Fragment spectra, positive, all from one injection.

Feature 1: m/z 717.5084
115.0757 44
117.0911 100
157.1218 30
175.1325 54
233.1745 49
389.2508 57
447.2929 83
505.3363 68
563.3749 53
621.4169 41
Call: Ranked ion formulas (unconfirmed): C39H74O9P+ (93% of fragment height); C46H69O6+ (85% of fragment height). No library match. Observed at 556 s.

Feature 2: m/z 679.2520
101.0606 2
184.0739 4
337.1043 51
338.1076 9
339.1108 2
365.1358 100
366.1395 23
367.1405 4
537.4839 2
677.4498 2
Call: Ranked ion formulas (unconfirmed): C40H39O10+ (89% of fragment height). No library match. Observed at 558 s.

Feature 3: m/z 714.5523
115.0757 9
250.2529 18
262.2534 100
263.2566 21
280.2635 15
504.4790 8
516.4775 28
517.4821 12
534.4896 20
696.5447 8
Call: Mass differences fit C6H12O6 to 534.4896. Assigned ions: 534.4896 C34H64NO3+, 516.4775 C34H62NO2+, 280.2635 C18H34NO+, 262.2534 C18H32N+, 250.2529 C17H32N+, 115.0757 C6H11O2+. A weak lead: HexCer 34:2;O3, C40H75NO9, [M+H]+. Observed at 560 s.

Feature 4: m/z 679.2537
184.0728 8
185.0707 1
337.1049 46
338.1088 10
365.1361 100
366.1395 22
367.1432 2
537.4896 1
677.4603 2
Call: Ranked ion formulas (unconfirmed): C40H39O10+ (89% of fragment height). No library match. Observed at 563 s.

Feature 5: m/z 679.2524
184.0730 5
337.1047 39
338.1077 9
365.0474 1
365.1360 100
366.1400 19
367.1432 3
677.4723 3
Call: Ranked ion formulas (unconfirmed): C40H39O10+ (94% of fragment height). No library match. Observed at 564 s.

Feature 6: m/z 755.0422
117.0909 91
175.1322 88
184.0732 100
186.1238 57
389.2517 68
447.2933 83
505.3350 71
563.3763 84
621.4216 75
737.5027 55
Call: No confident formula. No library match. Observed at 565 s.

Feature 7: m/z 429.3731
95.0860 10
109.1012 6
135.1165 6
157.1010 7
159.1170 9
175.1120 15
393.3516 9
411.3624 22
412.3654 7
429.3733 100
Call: Mass differences fit H2O to 411.3624, 2 H2O to 393.3516. Assigned ions: 411.3624 C29H47O+, 175.1120 C12H15O+. [M+H]+ of C29H48O2; a weak lead is CCC(CCC(C)C1CCC2C3C(=O)C=C4CC(O)CCC4(C)C3CCC12C)C(C)C or something close to it. Observed at 565 s.
Chance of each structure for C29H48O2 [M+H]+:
CCC(CCC(C)C1CCC2C3C(=O)C=C4CC(O)CCC4(C)C3CCC12C)C(C)C (0.24)
6alpha-hydroxystigmast-4-en-3-one, CCC(CCC(C)C1CCC2C3CC(O)C4=CC(=O)CCC4(C)C3CCC12C)C(C)C (0.10)
CCC(CCC(C)C1CCC2C3C(C=O)=C4CC(O)CCC4(C)C3CCC12C)C(C)C (0.05)
not listed (0.61)

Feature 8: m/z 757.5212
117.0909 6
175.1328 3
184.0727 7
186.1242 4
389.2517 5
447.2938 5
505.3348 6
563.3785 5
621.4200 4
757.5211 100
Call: Tentative composition C42H75N2NaO6P+. This ion alone may not settle the call. Observed at 566 s.

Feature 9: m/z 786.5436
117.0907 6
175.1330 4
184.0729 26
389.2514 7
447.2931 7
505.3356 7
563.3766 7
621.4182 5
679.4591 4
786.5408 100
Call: Tentative composition C44H78NNaO7P+. This ion alone may not settle the call. Observed at 575 s.

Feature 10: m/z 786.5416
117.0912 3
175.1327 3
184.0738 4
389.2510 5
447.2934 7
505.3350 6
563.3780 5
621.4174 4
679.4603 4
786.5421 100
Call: Tentative composition C44H78NNaO7P+. This ion alone may not settle the call. Observed at 580 s.

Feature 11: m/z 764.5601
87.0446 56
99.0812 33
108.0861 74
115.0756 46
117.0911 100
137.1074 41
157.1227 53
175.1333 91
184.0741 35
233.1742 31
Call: Probably PC O-36:6, C44H78NO7P, as [M+H]+. A better scan would help confirm this. Observed at 581 s.

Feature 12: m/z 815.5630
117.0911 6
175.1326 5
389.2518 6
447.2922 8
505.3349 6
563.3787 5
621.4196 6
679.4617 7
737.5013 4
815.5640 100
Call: Tentative composition C46H81NaO8P+. This ion alone may not settle the call. Observed at 589 s.

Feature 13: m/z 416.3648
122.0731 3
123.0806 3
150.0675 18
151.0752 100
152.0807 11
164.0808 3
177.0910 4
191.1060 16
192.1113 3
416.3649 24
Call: Ranked ion formulas (unconfirmed): C26H46N3O+ (94% of fragment height). Top candidate: [M+H]+ of C26H45N3O. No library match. Observed at 624 s.

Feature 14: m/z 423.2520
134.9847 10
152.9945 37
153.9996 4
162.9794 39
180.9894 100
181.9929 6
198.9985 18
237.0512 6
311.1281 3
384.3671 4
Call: Tentatively dibutyl 2-dibutoxyphosphorylbutanedioate, CCCCOC(=O)CC(C(=O)OCCCC)P(=O)(OCCCC)OCCCC (C20H39O7P, [M+H]+). A better scan would help confirm this. Observed at 635 s.
Chance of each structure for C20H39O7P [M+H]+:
dibutyl 2-dibutoxyphosphorylbutanedioate, CCCCOC(=O)CC(C(=O)OCCCC)P(=O)(OCCCC)OCCCC (0.58)
not listed (0.42)

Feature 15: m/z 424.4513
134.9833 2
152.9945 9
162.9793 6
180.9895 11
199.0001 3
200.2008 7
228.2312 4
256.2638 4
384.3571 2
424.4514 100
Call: Ion formula C28H58NO+; adduct and structure open. A better scan would help confirm this. Observed at 652 s.

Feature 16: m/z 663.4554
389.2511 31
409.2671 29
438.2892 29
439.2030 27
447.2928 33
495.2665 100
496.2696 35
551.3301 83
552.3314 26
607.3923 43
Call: Mass differences fit C4H8 to 607.3923. Assigned ions: 607.3923 C38H56O4P+, 551.3301 C34H48O4P+, 495.2665 C30H40O4P+. Likely Tris(2,4-di-tert-butylphenyl)phosphate, CC(C)(C)c1ccc(OP(=O)(Oc2ccc(C(C)(C)C)cc2C(C)(C)C)Oc2ccc(C(C)(C)C)cc2C(C)(C)C)c(C(C)(C)C)c1 (C42H63O4P, [M+H]+). Observed at 681 s.
Chance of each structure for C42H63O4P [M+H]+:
Tris(2,4-di-tert-butylphenyl)phosphate, CC(C)(C)c1ccc(OP(=O)(Oc2ccc(C(C)(C)C)cc2C(C)(C)C)Oc2ccc(C(C)(C)C)cc2C(C)(C)C)c(C(C)(C)C)c1 (0.78)
not listed (0.22)

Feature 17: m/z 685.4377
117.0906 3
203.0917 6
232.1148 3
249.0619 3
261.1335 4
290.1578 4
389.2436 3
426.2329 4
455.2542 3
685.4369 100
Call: Tentative composition C42H63NaO4P+. This ion alone may not settle the call. Observed at 681 s.

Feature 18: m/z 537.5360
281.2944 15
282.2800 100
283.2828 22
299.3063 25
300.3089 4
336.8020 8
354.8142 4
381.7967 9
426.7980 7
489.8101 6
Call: Fragment formulas: 299.3063 C18H39N2O+, 282.2800 C18H36NO+, 281.2944 C18H37N2+. [M+H]+ of C34H68N2O2; a weak lead is N-[2-(hexadecanoylamino)ethyl]hexadecanamide, CCCCCCCCCCCCCCCC(=O)NCCNC(=O)CCCCCCCCCCCCCCC or something close to it. Likely class: Fatty Acyls. Observed at 682 s.
Chance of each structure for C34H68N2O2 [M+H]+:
N-[2-(hexadecanoylamino)ethyl]hexadecanamide, CCCCCCCCCCCCCCCC(=O)NCCNC(=O)CCCCCCCCCCCCCCC (0.66)
not listed (0.34)

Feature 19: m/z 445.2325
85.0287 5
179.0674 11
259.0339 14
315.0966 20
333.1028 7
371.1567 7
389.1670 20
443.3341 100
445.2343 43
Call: Mass differences fit C4H8 to 389.1670. Fragments: 389.1670 C16H31NaO7P+, 371.1567 C16H29NaO6P+, 315.0966 C12H21NaO6P+, 259.0339 C8H13NaO6P+, 179.0674 C8H12NaO3+, 85.0287 C4H5O2+. Tentative composition C20H39NaO7P+. Observed at 711 s.

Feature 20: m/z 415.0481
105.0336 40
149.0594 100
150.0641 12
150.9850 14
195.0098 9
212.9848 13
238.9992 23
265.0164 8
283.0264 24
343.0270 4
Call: Ranked ion formulas (unconfirmed): C18H16NaO8S+ (95% of fragment height). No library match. Observed at 746 s.

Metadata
Source: Homo sapiens
MS platform: maXis
Preparation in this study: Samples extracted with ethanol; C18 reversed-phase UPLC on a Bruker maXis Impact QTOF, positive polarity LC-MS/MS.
Clinical group: healthy late preterm infant
Method: C18 RP-UPLC maXis Impact positive mode
Material: feces
